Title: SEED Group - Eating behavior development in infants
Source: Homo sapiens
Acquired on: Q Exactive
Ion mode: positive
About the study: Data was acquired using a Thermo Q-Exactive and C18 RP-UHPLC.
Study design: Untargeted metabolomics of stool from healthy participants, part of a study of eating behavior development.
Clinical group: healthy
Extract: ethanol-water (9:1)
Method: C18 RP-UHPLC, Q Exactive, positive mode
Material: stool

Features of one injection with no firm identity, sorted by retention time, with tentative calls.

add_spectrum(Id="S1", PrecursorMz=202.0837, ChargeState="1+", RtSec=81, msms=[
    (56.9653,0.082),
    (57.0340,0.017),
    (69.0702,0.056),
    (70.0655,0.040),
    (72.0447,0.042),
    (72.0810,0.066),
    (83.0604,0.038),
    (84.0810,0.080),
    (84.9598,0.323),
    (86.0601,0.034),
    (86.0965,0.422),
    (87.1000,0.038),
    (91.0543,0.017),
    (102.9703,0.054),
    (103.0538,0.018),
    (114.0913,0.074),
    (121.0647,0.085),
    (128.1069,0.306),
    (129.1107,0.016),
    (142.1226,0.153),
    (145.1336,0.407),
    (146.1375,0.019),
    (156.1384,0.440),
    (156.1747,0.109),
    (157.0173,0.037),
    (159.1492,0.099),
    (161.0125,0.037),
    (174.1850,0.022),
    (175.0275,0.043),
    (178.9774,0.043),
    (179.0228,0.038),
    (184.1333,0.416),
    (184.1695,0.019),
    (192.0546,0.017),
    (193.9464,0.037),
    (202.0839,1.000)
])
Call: Ion formula C10H13NNaO2+; adduct and structure open. This ion alone may not settle the call. Much of the strong signal is not assigned to this ion.

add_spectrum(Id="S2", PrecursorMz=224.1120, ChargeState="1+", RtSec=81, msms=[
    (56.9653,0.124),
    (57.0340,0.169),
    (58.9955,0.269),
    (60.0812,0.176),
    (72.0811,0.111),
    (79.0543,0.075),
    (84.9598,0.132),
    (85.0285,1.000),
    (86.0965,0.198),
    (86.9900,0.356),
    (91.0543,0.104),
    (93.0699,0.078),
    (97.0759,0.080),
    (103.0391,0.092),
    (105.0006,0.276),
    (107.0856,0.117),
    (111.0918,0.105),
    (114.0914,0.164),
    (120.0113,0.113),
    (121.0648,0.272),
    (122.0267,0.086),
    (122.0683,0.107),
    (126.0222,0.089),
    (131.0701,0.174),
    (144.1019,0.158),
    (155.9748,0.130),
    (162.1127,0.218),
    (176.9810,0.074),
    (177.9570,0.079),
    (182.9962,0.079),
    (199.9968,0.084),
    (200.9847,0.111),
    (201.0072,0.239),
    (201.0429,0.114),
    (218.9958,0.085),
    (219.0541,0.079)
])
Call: Low-mass fragments fit 162.1127 C7H16NO3+, 144.1019 C7H14NO2+, 131.0701 C6H11O3+, 121.0648 C8H9O+, 114.0914 C6H12NO+, 107.0856 C8H11+, 103.0391 C4H7O3+, 97.0759 C5H9N2+, 93.0699 C7H9+, 91.0543 C7H7+, 86.0965 C5H12N+, 79.0543 C6H7+, 72.0811 C4H10N+, 60.0812 C3H10N+, 57.0340 C3H5O+.

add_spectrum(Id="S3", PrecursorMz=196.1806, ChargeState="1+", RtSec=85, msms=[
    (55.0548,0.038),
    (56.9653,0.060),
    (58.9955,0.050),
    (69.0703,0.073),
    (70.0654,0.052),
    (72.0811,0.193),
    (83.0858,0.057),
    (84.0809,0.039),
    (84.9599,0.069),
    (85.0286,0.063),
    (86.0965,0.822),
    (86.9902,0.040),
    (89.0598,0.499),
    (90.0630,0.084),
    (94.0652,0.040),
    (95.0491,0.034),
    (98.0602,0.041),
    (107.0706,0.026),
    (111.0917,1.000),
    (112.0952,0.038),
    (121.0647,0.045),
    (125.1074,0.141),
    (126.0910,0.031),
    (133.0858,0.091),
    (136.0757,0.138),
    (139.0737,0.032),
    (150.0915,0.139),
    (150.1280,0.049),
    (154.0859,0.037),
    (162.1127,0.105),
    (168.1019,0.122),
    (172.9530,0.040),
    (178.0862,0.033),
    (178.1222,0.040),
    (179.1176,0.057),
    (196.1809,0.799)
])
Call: Ion formula probably C11H22N3+.
Fragment ions: 69.0703 C5H9+ | 70.0654 C4H8N+ | 72.0811 C4H10N+ | 83.0858 C6H11+ | 86.0965 C5H12N+ | 111.0917 C6H11N2+ (loss of C5H11N) | 125.1074 C7H13N2+ (loss of C4H9N) | 150.1280 C10H16N+ (loss of CH6N2) | 196.1809 precursor
Candidates for C11H21N3 [M+H]+, with the chance of each: di(piperidin-1-yl)methanimine, N=C(N1CCCCC1)N1CCCCC1, p=0.23 | other, p=0.77
